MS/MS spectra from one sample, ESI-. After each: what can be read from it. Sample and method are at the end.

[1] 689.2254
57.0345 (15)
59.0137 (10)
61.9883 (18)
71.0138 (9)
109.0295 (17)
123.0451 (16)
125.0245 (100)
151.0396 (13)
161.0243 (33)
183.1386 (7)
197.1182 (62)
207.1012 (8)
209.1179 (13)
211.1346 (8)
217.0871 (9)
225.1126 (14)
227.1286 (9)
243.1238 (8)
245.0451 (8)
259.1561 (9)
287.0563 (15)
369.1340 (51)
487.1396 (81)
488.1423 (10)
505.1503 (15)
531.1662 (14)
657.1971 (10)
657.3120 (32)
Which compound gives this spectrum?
Small ions: 125.0245 C6H5O3-, 123.0451 C7H7O2-, 109.0295 C6H5O2-, 71.0138 C3H3O2-, 59.0137 C2H3O2-, 57.0345 C3H5O-. Tentative formulas, best first: C38H33N4O9-, score 0.12. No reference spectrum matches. CE 27.5.

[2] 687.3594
59.0136 (4)
61.9883 (10)
71.0138 (5) C3H3O2-
71.0616 (4)
73.0296 (2)
85.0297 (2)
89.0245 (4)
96.9600 (2)
101.0244 (6) C4H5O3-
111.0817 (4)
113.0245 (2)
159.1028 (11) C8H15O3-
165.1283 (9) C11H17O-
183.1389 (72) C11H19O2-
184.1425 (4)
197.1182 (11) C11H17O3-
209.1188 (9) C12H17O3-
211.1335 (5) C12H19O3-
227.1293 (9) C12H19O4-
235.0828 (4)
241.1445 (100) C13H21O4-
242.1469 (5)
253.0933 (12) C9H17O8-
291.1950 (2)
309.2060 (6)
463.2174 (5)
655.3475 (3)
687.3599 (78) precursor
What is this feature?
Tentative composition C34H55O14-. Confidence 0.57. CE 27.5.

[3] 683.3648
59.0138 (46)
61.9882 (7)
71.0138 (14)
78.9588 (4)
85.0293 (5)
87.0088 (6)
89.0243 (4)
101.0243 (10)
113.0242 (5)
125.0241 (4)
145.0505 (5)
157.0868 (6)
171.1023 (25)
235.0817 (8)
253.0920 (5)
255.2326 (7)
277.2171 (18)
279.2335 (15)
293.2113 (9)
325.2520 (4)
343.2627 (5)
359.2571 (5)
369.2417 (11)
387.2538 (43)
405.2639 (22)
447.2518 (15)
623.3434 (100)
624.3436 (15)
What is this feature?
Mass differences fit C2H4O2 to 623.3434. Small ions: 157.0868 C8H13O3-, 113.0242 C5H5O3-, 101.0243 C4H5O3-, 87.0088 C3H3O3-, 71.0138 C3H3O2-, 59.0138 C2H3O2-. No confident formula. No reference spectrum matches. CE 27.5.

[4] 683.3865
57.0344 (2) C3H5O-
59.0138 (15) C2H3O2-
61.9883 (20)
71.0138 (11) C3H3O2-
72.9928 (1) C2HO3-
73.0293 (2) C3H5O2-
74.0251 (1)
83.0138 (1) C4H3O2-
85.0295 (3) C4H5O2-
87.0088 (2) C3H3O3-
88.9882 (1) C2HO4-
89.0244 (6) C3H5O3-
95.0140 (2) C5H3O2-
101.0242 (5) C4H5O3-
113.0245 (3) C5H5O3-
125.0245 (2) C6H5O3-
135.0449 (1) C8H7O2-
175.0397 (1) C10H7O3-
187.8159 (1)
205.0508 (1) C11H9O4-
213.8702 (1)
313.2398 (3) C18H33O4-
341.2681 (2)
359.2798 (12) C20H39O5-
503.3218 (4)
521.3337 (17) C26H49O10-
522.3384 (2)
683.3862 (100) precursor
What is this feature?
Composition C32H59O15-; not identified further. Confidence 0.95. CE 27.5.

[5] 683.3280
57.0343 (1)
59.0138 (6) C2H3O2-
69.0345 (6) C4H5O-
69.8875 (2)
71.0138 (5) C3H3O2-
71.0501 (2)
85.0295 (2)
89.0245 (2) C3H5O3-
101.0244 (4) C4H5O3-
113.0245 (1)
125.0971 (3) C8H13O-
151.1125 (2) C10H15O-
153.1287 (1)
161.0973 (4) C11H13O-
167.1072 (2) C10H15O2-
179.1077 (10) C11H15O2-
179.1436 (2) C12H19O-
195.1390 (7) C12H19O2-
197.1183 (53) C11H17O3-
198.1216 (2)
205.1235 (6) C13H17O2-
223.0982 (1)
223.1338 (30) C13H19O3-
224.1370 (1)
241.1079 (3) C12H17O5-
253.0932 (3) C9H17O8-
477.1974 (2) C21H33O12-
683.3279 (100) precursor
What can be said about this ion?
Tentative composition C34H51O14-. Confidence 0.56. CE 27.5.

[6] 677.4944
69.9124 (1)
81.0346 (7) C5H5O-
83.0503 (19) C5H7O-
108.0456 (1)
125.0723 (1) C6H9N2O-
143.0828 (1) C6H11N2O2-
207.1503 (1) C12H19N2O-
224.1765 (3) C12H22N3O-
225.1608 (13) C12H21N2O2-
226.1640 (1)
242.1880 (1) C12H24N3O2-
309.2185 (1) C17H29N2O3-
324.2647 (1)
333.2282 (1)
341.2916 (1)
367.2716 (1) C19H35N4O3-
433.3189 (1) C24H41N4O3-
450.3450 (2) C24H44N5O3-
451.3288 (6) C24H43N4O4-
452.3293 (1)
550.4365 (1)
565.4448 (1)
593.4391 (1)
659.4880 (1) C36H63N6O5-
677.4966 (100) precursor
Best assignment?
Tentative composition C36H65N6O6-. Confidence 0.81. CE 27.5.

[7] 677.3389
59.0138 (9) C2H3O2-
61.9883 (12)
69.0344 (4) C4H5O-
71.0137 (5) C3H3O2-
71.0500 (2)
88.9879 (2)
89.0243 (2)
101.0244 (5) C4H5O3-
113.0245 (3) C5H5O3-
125.0974 (3) C8H13O-
151.1125 (2)
157.0869 (4) C8H13O3-
161.0970 (3) C11H13O-
171.1027 (2)
179.1079 (8) C11H15O2-
185.1189 (3) C10H17O3-
186.1223 (1)
197.1183 (62) C11H17O3-
198.1213 (5)
209.1179 (1)
217.1444 (58) C11H21O4-
218.1477 (1)
241.1081 (2)
241.1447 (5) C13H21O4-
253.0938 (3) C9H17O8-
259.1547 (2)
477.2007 (3)
677.3381 (100) precursor
What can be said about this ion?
Tentative composition C32H53O15-. Confidence 0.59. CE 27.5.

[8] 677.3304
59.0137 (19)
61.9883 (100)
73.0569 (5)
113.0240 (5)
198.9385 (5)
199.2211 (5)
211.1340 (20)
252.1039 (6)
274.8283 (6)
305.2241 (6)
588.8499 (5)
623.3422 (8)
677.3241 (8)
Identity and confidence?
Small ions: 59.0137 C2H3O2-. Tentative formulas, best first: C35H53N2O7S2-, score 0.15. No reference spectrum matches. CE 27.5.

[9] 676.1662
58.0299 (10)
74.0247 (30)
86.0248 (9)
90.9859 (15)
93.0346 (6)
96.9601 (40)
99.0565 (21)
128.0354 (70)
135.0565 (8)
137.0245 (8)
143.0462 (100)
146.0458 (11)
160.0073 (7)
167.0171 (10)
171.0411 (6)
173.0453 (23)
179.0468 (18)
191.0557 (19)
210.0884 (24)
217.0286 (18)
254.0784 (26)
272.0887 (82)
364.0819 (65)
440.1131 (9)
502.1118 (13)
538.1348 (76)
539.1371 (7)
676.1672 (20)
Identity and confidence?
Small ions: 171.0411 C6H7N2O4-, 146.0458 C5H8NO4-, 143.0462 C5H7N2O3-, 128.0354 C5H6NO3-, 99.0565 C4H7N2O-, 93.0346 C6H5O-, 86.0248 C3H4NO2-, 74.0247 C2H4NO2-, 58.0299 C2H4NO-. Commonly read as 74.0247 (glycinate), though other structures fit. No confident formula. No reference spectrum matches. CE 27.5.

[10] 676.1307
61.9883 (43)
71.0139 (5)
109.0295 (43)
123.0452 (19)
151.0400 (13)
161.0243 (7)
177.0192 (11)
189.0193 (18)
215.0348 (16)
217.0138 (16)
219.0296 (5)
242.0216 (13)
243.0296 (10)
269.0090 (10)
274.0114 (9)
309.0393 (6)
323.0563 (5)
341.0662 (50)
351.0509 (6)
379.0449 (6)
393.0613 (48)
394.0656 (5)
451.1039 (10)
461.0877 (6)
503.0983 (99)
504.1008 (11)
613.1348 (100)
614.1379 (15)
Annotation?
Tentative formulas, best first: C25H30N3O17S-, score 0.56. Assuming C25H30N3O17S-: fragment formulas: 503.0983 C19H23N2O12S-, 461.0877 C17H21N2O11S-, 393.0613 C13H17N2O10S-, 379.0449 C12H15N2O10S-, 341.0662 C10H17N2O9S-, 177.0192 C9H5O4-, 161.0243 C9H5O3-, 151.0400 C8H7O3-, 123.0452 C7H7O2-, 109.0295 C6H5O2-, 71.0139 C3H3O2-. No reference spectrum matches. CE 27.5.

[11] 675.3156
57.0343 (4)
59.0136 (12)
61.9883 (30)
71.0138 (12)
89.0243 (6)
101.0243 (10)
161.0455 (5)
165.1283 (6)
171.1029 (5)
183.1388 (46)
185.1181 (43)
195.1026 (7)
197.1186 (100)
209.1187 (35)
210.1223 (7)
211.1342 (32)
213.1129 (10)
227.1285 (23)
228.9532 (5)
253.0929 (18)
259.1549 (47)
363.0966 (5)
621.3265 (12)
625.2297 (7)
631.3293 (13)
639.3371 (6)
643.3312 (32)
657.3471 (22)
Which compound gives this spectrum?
Small ions: 171.1029 C9H15O3-, 165.1283 C11H17O-, 161.0455 C6H9O5-, 101.0243 C4H5O3-, 89.0243 C3H5O3-, 71.0138 C3H3O2-, 59.0136 C2H3O2-. No confident formula. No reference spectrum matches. CE 27.5.

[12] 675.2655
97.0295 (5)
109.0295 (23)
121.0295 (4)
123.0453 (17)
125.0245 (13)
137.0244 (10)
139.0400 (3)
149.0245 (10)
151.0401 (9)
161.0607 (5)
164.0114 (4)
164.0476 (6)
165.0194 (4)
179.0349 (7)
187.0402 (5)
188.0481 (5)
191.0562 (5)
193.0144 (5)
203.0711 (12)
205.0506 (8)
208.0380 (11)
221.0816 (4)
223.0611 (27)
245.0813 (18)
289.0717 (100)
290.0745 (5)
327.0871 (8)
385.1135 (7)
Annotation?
Tentative formulas, best first: C34H43O14-, score 0.89. The first would be C34H44O14 as [M-H]-. Assuming C34H43O14-: main product ions: 385.1135 C17H21O10-, 327.0871 C18H15O6-, 289.0717 C15H13O6-, 245.0813 C14H13O4-, 223.0611 C11H11O5-, 205.0506 C11H9O4-, 203.0711 C12H11O3-, 193.0144 C9H5O5-, 191.0562 C7H11O6-, 187.0402 C11H7O3-, 179.0349 C9H7O4-, 165.0194 C8H5O4-, 161.0607 C10H9O2-, 151.0401 C8H7O3-, 149.0245 C8H5O3-, 137.0244 C7H5O3-, 125.0245 C6H5O3-, 123.0453 C7H7O2-, 121.0295 C7H5O2-, 109.0295 C6H5O2-, 97.0295 C5H5O2-. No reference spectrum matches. CE 27.5.

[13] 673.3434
59.0137 (3)
71.0138 (2)
83.0502 (5) C5H7O-
163.1130 (3)
165.1283 (2)
171.1025 (3)
209.1181 (100) C12H17O3-
210.1215 (5)
227.1287 (15) C12H19O4-
253.0927 (6) C9H17O8-
Best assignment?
Probably MGDG 24:4;O4, C33H54O14, as [M-H]-. Confidence 0.75. CE 27.5.

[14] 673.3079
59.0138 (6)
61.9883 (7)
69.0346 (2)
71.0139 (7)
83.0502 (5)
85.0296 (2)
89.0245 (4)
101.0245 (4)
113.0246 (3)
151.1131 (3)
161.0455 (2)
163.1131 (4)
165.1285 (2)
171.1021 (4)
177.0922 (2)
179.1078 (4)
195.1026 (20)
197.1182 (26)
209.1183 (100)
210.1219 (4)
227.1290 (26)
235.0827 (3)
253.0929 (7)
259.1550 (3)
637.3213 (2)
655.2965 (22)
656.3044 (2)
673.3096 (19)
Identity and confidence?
Small ions: 71.0139 C3H3O2-, 59.0138 C2H3O2-. No confident formula. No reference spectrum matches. CE 27.5.

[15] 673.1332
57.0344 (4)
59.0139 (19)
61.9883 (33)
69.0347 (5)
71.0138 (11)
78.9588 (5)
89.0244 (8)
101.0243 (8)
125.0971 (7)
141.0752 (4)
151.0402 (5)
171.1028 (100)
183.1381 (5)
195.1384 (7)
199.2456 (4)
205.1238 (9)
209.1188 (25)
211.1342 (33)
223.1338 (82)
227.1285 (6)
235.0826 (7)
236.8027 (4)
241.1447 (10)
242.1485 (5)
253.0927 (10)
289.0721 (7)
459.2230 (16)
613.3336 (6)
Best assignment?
Small ions: 171.1028 C9H15O3-, 125.0971 C8H13O-, 101.0243 C4H5O3-, 89.0244 C3H5O3-, 71.0138 C3H3O2-, 59.0139 C2H3O2-. Tentative formulas, best first: C21H29N4O21-, score 0.10. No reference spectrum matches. CE 27.5.

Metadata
Species named by the depositors: Tamarindus indica
Instrument: Q Exactive
Title: Reference metabolome of Tamarindus indica, several tissues, redundant spectra removed
